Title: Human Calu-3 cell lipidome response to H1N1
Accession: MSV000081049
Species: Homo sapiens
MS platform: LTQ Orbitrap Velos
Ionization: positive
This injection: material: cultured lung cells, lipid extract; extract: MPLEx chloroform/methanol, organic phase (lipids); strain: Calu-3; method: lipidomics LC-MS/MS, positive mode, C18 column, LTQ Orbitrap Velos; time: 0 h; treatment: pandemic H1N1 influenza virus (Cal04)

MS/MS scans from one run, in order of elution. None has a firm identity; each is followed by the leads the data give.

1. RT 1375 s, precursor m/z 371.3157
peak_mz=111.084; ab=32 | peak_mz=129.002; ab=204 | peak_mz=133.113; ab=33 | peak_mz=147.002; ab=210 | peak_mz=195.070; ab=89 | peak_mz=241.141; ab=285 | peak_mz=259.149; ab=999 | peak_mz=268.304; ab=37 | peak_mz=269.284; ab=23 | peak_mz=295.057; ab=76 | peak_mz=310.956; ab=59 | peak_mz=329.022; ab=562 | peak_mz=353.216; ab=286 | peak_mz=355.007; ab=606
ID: Composition C22H43O4+; not identified further. A better scan would help confirm this. Much of the strong signal is not assigned to this ion.

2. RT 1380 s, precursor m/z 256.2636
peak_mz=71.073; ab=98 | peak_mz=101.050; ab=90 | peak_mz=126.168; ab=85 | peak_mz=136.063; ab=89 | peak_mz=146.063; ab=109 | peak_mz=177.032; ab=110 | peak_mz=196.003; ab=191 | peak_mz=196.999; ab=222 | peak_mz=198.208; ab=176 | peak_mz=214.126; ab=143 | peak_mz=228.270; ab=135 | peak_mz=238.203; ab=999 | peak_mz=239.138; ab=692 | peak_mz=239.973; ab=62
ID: Tentative composition C16H34NO+.

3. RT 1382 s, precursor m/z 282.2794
peak_mz=95.086; ab=98; ion=C7H11+ | peak_mz=97.101; ab=147; ion=C7H13+ | peak_mz=100.076; ab=70; ion=C5H10NO+ | peak_mz=109.101; ab=99; ion=C8H13+ | peak_mz=111.117; ab=108; ion=C8H15+ | peak_mz=114.091; ab=114; ion=C6H12NO+ | peak_mz=121.101; ab=81; ion=C9H13+ | peak_mz=128.107; ab=92; ion=C7H14NO+ | peak_mz=135.117; ab=125; ion=C10H15+ | peak_mz=149.132; ab=111; ion=C11H17+ | peak_mz=163.148; ab=73 | peak_mz=247.242; ab=358; ion=C18H31+ | peak_mz=265.252; ab=325; ion=C18H33O+ | peak_mz=282.279; ab=999; ion=C18H36NO+ precursor
ID: A weak lead: FA 18:1 amide, C18H35NO, [M+H]+.

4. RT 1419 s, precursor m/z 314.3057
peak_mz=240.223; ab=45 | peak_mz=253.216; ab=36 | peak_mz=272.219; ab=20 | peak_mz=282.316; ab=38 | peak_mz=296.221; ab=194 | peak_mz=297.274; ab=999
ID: Tentative composition C19H40NO2+. Much of the strong signal is not assigned to this ion.

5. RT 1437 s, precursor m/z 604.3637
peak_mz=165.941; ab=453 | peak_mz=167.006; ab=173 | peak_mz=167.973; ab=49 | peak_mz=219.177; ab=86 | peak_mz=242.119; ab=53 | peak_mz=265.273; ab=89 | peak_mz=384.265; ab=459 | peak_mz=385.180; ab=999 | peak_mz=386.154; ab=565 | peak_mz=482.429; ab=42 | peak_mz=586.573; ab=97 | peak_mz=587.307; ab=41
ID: Tentative composition C34H49N3NaO5+. What was isolated is the M+2 isotope of that ion.

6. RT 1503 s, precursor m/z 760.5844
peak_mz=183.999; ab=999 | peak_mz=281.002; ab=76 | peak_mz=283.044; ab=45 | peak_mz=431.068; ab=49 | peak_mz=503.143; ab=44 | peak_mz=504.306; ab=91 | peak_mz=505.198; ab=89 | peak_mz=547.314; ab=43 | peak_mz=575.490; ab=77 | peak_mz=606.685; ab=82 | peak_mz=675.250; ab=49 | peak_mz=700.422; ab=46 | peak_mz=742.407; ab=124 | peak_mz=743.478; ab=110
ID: Tentative composition C42H83NO8P+.

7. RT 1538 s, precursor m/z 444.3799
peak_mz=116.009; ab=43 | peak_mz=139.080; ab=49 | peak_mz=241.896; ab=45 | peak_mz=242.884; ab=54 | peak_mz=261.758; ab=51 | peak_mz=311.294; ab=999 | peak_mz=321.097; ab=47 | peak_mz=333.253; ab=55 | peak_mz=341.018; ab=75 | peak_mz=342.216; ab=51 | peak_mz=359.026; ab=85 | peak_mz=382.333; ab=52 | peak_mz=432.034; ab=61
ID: Formula candidates: C24H50N3O4+, score 0.19. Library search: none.

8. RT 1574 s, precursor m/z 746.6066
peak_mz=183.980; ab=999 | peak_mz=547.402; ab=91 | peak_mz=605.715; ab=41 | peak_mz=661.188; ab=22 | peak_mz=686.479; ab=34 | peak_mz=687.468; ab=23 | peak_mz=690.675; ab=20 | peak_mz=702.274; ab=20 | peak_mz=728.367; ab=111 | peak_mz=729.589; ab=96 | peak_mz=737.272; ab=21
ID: Tentative composition C42H85NO7P+.

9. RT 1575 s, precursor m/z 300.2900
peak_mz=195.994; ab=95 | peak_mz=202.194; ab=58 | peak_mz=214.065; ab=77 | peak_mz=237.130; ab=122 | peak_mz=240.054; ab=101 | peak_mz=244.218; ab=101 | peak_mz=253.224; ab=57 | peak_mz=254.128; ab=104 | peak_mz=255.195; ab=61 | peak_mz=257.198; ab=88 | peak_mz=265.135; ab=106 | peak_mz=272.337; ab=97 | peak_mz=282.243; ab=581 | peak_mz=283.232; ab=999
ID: Tentative composition C18H38NO2+. Much of the strong signal is not assigned to this ion.

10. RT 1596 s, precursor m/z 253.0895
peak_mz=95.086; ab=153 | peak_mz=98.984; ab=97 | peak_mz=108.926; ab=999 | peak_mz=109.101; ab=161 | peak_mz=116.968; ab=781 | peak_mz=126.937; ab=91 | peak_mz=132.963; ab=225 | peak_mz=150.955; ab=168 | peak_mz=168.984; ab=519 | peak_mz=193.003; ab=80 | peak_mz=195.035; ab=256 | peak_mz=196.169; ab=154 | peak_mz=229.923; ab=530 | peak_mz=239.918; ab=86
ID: Low-mass fragments fit 109.101 C8H13+, 95.086 C7H11+. No confident formula. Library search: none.

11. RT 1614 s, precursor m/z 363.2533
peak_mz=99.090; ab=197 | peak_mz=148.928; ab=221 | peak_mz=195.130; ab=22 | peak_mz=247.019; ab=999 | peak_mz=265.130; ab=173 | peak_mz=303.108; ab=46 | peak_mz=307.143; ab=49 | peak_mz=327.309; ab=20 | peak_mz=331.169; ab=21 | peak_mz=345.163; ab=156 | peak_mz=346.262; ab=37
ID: Composition C22H35O4+; not identified further. A better scan would help confirm this. Much of the strong signal is not assigned to this ion.

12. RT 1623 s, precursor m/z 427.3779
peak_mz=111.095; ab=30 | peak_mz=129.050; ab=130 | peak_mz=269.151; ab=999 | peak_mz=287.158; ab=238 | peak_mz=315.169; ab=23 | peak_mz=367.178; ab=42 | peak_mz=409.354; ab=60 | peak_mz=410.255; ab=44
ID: Composition C26H51O4+; not identified further. A better scan would help confirm this. Much of the strong signal is not assigned to this ion.

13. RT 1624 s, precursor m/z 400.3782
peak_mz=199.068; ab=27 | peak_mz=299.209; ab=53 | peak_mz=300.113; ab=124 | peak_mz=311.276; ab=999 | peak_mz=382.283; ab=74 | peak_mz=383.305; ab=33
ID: Composition C24H50NO3+; not identified further. A better scan would help confirm this. Much of the strong signal is not assigned to this ion.

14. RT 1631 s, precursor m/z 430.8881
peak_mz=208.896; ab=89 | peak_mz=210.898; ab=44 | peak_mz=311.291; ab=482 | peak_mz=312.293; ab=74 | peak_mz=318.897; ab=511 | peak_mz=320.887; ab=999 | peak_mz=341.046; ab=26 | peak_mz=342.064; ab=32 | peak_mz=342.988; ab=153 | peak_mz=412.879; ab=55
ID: Reads as inorganic or metal-containing ion. A better scan would help confirm this.

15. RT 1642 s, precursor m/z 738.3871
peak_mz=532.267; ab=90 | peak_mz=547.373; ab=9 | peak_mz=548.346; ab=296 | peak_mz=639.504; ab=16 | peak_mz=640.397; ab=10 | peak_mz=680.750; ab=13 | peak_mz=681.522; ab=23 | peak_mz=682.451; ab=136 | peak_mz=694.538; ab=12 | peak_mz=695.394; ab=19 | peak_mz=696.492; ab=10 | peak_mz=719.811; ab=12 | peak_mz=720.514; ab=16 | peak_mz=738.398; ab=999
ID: Tentative composition C42H57KN3O6+. This ion alone may not settle the call.

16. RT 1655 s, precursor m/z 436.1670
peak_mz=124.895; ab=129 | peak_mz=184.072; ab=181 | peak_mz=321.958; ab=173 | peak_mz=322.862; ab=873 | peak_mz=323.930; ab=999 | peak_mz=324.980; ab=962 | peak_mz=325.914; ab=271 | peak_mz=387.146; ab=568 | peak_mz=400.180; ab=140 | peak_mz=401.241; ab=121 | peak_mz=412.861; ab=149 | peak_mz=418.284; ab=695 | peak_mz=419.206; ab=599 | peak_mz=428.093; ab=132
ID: Tentative composition C24H23FN3O4+.

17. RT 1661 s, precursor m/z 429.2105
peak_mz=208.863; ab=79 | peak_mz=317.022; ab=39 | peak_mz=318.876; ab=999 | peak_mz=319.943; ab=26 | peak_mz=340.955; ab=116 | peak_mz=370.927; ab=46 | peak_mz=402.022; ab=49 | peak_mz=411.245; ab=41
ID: Composition C20H38NaO4S2+; not identified further. This ion alone may not settle the call. Much of the strong signal is not assigned to this ion.

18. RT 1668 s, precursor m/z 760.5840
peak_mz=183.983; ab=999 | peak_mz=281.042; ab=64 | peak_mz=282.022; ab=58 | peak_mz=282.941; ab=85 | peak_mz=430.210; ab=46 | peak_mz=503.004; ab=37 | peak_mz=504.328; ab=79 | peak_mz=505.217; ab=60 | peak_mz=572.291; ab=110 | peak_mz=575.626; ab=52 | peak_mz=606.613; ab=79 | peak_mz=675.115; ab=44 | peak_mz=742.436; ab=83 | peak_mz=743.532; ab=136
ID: Tentative composition C42H83NO8P+. A better scan would help confirm this. Much of the strong signal is not assigned to this ion.

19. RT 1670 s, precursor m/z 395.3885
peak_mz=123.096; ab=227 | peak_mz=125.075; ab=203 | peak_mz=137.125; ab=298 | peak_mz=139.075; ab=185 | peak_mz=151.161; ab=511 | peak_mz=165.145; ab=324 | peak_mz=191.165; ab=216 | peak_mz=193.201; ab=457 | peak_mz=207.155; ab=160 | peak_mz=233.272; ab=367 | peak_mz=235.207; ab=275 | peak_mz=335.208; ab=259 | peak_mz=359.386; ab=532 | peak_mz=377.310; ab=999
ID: Composition C26H51O2+; not identified further. A better scan would help confirm this. Much of the strong signal is not assigned to this ion.

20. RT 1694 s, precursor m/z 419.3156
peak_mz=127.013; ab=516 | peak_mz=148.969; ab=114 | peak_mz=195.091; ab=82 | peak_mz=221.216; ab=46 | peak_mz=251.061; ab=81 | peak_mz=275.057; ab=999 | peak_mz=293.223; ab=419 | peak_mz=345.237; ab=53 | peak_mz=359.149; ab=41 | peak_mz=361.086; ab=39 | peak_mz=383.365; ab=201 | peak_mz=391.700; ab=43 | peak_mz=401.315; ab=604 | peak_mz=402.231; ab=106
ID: Composition C26H43O4+; not identified further. A better scan would help confirm this. Much of the strong signal is not assigned to this ion.

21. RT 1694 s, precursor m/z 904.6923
peak_mz=97.101; ab=92; ion=C7H13+ | peak_mz=111.117; ab=63; ion=C8H15+ | peak_mz=117.091; ab=170; ion=C6H13O2+ | peak_mz=131.071; ab=76; ion=C6H11O3+ | peak_mz=133.086; ab=999; ion=C6H13O3+ | peak_mz=177.112; ab=203; ion=C8H17O4+ | peak_mz=180.201; ab=36 | peak_mz=184.073; ab=238; ion=C9H12O4+• | peak_mz=199.909; ab=35 | peak_mz=298.019; ab=40 | peak_mz=355.428; ab=39 | peak_mz=789.315; ab=35 | peak_mz=822.630; ab=38 | peak_mz=847.295; ab=47
ID: Likely formula C46H94O15 ([M+NH4]+, ion C46H98NO15+).
Candidates for C46H94O15 [M+NH4]+, with the chance of each: CCCCCCCCCCCCCCCCCCOCCOCCOCCOCCOCCOCCOCCOCCOCCOCCOCCOCCOCCOCCO: 0.55 | not listed: 0.45

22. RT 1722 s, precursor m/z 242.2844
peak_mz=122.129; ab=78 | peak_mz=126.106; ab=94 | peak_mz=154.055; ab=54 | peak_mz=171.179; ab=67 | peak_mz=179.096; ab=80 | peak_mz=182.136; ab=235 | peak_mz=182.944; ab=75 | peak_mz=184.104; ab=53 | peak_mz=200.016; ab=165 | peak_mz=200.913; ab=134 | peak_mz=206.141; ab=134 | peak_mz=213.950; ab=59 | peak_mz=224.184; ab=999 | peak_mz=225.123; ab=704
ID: Composition C16H36N+; not identified further.

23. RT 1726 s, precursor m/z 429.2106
peak_mz=98.984; ab=752 | peak_mz=149.044; ab=19 | peak_mz=208.953; ab=480 | peak_mz=317.085; ab=94; ion=C12H22NaO4S2+ | peak_mz=318.922; ab=100 | peak_mz=341.017; ab=47 | peak_mz=359.028; ab=75 | peak_mz=361.962; ab=29 | peak_mz=370.962; ab=60 | peak_mz=371.958; ab=39 | peak_mz=429.210; ab=999; ion=C20H38NaO4S2+ precursor
ID: Likely formula C20H38O4S2 ([M+Na]+, ion C20H38NaO4S2+). This ion alone may not settle the call.

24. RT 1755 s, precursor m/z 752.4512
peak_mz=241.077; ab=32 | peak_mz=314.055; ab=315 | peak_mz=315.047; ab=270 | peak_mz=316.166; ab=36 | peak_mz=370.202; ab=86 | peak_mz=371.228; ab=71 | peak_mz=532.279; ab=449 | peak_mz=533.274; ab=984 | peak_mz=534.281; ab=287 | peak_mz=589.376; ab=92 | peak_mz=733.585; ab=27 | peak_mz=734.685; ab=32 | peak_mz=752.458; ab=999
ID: Formula candidates: C40H67NO10P+, score 0.28. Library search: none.

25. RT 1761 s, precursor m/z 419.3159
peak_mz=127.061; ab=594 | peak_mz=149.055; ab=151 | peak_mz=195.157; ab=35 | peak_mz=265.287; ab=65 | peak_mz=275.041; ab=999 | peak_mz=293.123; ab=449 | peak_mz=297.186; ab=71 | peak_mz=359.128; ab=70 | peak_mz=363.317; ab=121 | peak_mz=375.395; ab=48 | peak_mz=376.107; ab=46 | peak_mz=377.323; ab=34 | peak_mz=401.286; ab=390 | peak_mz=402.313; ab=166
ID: Composition C26H43O4+; not identified further. A better scan would help confirm this. Much of the strong signal is not assigned to this ion.

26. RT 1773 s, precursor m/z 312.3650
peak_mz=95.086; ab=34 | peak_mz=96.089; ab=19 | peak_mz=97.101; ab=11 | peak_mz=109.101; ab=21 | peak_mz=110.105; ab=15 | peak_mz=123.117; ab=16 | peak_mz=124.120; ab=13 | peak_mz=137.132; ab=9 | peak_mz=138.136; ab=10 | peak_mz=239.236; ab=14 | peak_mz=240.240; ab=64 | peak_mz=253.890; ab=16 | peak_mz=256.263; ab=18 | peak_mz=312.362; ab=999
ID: Low-mass fragments fit 109.101 C8H13+, 97.101 C7H13+, 95.086 C7H11+. No confident formula. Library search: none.

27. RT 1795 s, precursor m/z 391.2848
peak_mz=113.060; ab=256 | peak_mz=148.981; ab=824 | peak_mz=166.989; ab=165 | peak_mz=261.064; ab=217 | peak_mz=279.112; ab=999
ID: Tentative composition C24H39O4+. Much of the strong signal is not assigned to this ion.

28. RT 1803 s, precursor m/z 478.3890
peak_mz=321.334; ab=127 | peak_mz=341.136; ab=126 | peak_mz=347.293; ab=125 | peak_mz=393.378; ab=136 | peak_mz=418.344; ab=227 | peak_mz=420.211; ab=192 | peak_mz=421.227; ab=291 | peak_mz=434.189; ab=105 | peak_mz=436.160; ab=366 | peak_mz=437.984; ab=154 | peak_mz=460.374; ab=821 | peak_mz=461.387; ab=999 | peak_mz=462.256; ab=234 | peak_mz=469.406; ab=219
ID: Composition C29H52NO4+; not identified further.

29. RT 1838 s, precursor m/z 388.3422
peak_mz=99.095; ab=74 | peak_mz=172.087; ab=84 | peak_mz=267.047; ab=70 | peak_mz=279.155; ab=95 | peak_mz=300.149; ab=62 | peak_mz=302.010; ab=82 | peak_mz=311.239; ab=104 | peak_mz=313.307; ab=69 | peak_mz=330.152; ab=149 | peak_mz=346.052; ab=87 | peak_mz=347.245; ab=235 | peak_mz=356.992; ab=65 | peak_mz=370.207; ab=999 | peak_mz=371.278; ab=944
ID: Tentative composition C22H46NO4+. A better scan would help confirm this.
